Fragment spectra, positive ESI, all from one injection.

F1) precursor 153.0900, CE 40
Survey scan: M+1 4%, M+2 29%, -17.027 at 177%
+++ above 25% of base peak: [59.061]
By mass alone: 59.061 C2H7N2+. Candidate ion formulas, none certain: C4H14ClN4+ (score 0.12, explains 69%). RT = 1.3 min

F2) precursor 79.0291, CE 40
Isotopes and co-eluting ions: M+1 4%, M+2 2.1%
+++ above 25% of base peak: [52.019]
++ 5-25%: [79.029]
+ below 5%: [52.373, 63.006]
Losses from the precursor: HCN to 52.019. Likely formula C4H2N2 ([M+H]+, ion C4H3N2+). RT = 1.3 min

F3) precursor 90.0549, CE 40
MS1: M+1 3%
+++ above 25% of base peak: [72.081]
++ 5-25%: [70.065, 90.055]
The ion is C3H8NO2+. Much of the strong signal is not assigned to this ion. RT = 1.3 min

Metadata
Organism: Homo sapiens
Acquired on: Thermo Q Exactive Plus Orbitrap
Study design: Metabolomics of myeloid cells isolated from glioblastoma patients, comparing tumor-infiltrating cells with peripheral blood cells. The study examines the creatine pathway in tumor-associated myeloid cells.
Run details: material: peripheral blood myeloid cells; clinical group: glioblastoma; chromatography: HILIC; Water''s Xbridge amide (100 x 3mm, 3.5 um); treatment: PBMC
Project: Title: Myeloid cell-derived creatine in the hypoxic niche promotes glioblastoma growth
Repository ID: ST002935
